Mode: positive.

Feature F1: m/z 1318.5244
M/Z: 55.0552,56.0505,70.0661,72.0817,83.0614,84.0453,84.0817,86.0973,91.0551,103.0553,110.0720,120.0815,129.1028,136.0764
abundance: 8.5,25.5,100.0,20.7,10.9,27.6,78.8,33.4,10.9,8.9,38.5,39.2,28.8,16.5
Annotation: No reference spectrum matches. No formula scored well. Retention time: 5.9 min.

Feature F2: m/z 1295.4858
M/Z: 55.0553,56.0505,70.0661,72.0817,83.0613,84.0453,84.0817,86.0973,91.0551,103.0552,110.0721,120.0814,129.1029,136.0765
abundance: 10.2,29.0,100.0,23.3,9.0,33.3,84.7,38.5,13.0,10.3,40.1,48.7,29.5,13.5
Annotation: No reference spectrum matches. No formula scored well. Retention time: 5.9 min.

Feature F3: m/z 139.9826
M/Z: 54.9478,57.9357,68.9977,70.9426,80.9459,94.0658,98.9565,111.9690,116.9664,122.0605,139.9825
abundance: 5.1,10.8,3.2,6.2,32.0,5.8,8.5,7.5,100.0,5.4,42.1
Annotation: Reads as inorganic or metal-containing ion. Retention time: 18.0 min.

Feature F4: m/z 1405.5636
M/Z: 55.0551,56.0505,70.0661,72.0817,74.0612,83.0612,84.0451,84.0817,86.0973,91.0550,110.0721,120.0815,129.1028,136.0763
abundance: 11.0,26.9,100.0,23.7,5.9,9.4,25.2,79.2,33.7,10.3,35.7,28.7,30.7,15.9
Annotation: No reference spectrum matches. No formula scored well. Retention time: 5.9 min.

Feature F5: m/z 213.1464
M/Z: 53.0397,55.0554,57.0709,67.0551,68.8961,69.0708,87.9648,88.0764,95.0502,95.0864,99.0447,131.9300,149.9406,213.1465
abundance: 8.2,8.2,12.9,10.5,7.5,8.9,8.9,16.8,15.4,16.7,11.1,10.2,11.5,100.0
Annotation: The ion is C10H22NaO3+. This ion alone may not settle the call. Retention time: 6.6 min.

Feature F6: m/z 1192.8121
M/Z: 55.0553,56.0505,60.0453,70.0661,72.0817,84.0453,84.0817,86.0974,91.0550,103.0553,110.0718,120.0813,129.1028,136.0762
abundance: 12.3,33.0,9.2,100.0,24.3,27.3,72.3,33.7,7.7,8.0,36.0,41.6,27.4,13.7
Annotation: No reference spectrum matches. No formula scored well. Retention time: 5.9 min.

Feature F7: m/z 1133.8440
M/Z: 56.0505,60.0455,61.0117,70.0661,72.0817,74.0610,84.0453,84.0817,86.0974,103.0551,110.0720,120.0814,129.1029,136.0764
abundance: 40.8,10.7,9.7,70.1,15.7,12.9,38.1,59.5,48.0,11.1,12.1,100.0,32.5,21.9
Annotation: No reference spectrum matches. No formula scored well. Retention time: 5.9 min.

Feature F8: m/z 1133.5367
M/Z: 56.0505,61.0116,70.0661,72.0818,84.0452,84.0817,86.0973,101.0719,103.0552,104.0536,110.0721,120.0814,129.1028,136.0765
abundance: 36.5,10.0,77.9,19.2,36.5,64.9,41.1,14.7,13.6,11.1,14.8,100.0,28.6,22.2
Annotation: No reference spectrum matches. No formula scored well. Retention time: 5.9 min.

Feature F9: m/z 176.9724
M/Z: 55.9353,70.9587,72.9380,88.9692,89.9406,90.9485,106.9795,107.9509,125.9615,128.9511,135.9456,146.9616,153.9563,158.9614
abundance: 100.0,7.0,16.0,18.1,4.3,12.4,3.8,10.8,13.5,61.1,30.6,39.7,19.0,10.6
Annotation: Reads as inorganic or metal-containing ion. Retention time: 18.0 min.

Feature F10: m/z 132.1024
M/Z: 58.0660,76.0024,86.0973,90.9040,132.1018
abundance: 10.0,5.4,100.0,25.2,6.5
annotation: C3H8N+ loss of C3H6O2,-,C5H12N+ loss of CH2O2,-,precursor
Annotation: Ion C6H14NO2+, likely [M+H]+ of C6H13NO2; structure open. Class: Carboxylic acids and derivatives. Retention time: 17.5 min.
Chance of each structure for C6H13NO2 [M+H]+: 11% tert-leucine, CC(C)(C)C(N)C(=O)O | 3% Isoleucine, CCC(C)C(N)C(=O)O | 86% not listed

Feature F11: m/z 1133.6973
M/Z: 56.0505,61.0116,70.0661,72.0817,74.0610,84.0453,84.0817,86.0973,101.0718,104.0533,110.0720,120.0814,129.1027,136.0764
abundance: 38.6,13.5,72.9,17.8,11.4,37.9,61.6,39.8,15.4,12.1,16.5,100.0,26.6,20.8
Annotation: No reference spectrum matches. No formula scored well. Retention time: 5.9 min.

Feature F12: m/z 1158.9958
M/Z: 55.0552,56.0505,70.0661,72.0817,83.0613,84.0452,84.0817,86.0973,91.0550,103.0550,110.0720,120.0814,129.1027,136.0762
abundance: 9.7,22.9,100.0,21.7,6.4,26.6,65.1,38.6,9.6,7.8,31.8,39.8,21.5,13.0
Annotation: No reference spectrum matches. No formula scored well. Retention time: 5.9 min.

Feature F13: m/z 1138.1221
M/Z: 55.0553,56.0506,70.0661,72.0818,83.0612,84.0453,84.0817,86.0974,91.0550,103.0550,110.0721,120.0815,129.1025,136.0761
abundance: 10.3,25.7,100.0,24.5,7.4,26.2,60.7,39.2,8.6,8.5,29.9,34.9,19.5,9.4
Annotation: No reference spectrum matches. No formula scored well. Retention time: 5.9 min.

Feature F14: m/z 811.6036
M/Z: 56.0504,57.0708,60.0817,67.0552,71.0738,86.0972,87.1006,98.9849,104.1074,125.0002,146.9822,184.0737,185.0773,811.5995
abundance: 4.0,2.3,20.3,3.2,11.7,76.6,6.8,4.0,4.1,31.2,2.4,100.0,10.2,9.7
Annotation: Likely the lipid PC 38:4 (C46H84NO8P, [M+H]+). The selected precursor is its M+1 isotope peak. Retention time: 13.8 min.

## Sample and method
Sample origin: Mus musculus domesticus
Acquired on: Q Exactive
Material: serum
Project: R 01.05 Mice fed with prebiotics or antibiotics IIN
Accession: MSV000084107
